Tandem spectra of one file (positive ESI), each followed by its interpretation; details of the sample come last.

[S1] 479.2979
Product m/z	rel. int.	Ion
461.2892	23.2	C27H41O6+ loss of H2O
461.1228	19.5
425.2674	14.5	C27H37O4+ loss of 3 H2O
355.0797	25.8
301.1800	20.0	C19H25O3+
287.1994	34.3	C19H27O2+
285.1849	20.9	C19H25O2+
283.1691	20.2
271.2053	100.0	C19H27O+
269.1895	59.9	C19H25O+
267.1741	14.7
253.1941	23.8	C19H25+
251.1793	39.5	C19H23+
191.1068	31.0	C12H15O2+
177.0909	42.1	C11H13O2+
107.0491	20.3	C7H7O+
99.0440	15.0	C5H7O2+
85.0649	16.5	C5H9O+
Interpretation: C27H43O7+; most likely C27H42O7 as [M+H]+. No structure assigned. Confidence 0.82. Observed at 4.4 min.

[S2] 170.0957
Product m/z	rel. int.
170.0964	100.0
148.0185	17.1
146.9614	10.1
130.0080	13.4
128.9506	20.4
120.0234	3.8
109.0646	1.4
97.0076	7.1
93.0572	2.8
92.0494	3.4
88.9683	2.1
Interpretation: Best ion formula, uncertain: C12H12N+. Observed at 4.4 min.

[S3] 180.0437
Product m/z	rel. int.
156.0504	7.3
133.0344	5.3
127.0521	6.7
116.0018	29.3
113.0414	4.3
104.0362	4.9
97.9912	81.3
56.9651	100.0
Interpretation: Probably not a sample metabolite as such: calcium adduct ion, CaC6H10N3O+. Confidence 0.94. Observed at 4.4 min.

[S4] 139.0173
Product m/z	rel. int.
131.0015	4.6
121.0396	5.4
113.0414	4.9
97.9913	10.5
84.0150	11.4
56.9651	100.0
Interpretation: Probably not a sample metabolite as such: calcium adduct ion, CaC4H7N2O+. Confidence 0.92. Observed at 4.4 min.

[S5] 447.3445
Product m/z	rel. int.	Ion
429.2991	35.4
411.2877	11.6
393.2794	7.3
371.2574	13.5
289.2159	14.6	C19H29O2+
271.2054	100.0	C19H27O+
269.1892	15.7
253.1946	34.7
251.1793	13.3
213.1635	6.6	C16H21+
165.0913	12.9	C10H13O2+
159.1168	11.8	C12H15+
145.1010	13.3	C11H13+
133.1012	11.2	C10H13+
113.0597	6.8	C6H9O2+
107.0855	7.4	C8H11+
95.0857	11.1	C7H11+
81.0700	6.8	C6H9+
Interpretation: Best ion formula, uncertain: C28H47O4+. Confidence 0.58. Observed at 4.4 min.

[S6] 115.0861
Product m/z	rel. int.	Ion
115.0865	100.0	C5H11N2O+ precursor
87.0916	14.0	C4H11N2+ loss of CO
58.0654	21.7	C3H8N+ loss of C2H3NO
56.0498	3.1	C3H6N+ loss of C2H5NO
Interpretation: [M+H]+ of C5H10N2O; best candidate, uncertain: 1,3-Dimethyl-2-imidazolidinone, CN1CCN(C)C1=O. Confidence 0.68. Observed at 4.5 min.
Chance of each structure for C5H10N2O [M+H]+: 1,3-Dimethyl-2-imidazolidinone, CN1CCN(C)C1=O (0.68) | 1-methylpiperazin-2-one, CN1CCNCC1=O (0.07) | none of these (0.25)

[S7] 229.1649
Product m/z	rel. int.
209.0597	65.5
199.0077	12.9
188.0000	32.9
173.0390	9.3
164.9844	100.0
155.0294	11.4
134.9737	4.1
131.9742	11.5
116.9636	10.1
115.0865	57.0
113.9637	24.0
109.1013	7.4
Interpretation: Composition C10H21N4O2+; not identified further. A better scan would help confirm this. Much of the strong signal is not assigned to this ion. Observed at 4.5 min.

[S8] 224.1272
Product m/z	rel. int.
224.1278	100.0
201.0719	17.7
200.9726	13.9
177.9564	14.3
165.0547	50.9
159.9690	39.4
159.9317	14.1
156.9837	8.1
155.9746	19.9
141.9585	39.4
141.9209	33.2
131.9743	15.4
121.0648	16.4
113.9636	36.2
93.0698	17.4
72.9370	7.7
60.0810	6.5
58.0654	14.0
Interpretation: Composition C12H18NO3+; not identified further. A better scan would help confirm this. Much of the strong signal is not assigned to this ion. Observed at 4.5 min.

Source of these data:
Species: Ovis aries
MS platform: Q Exactive
Extract: 50% methanol
Material: feces
Method: LC-MS/MS, Q Exactive, DDA
Data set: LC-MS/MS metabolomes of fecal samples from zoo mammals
Tags: Feces
Repository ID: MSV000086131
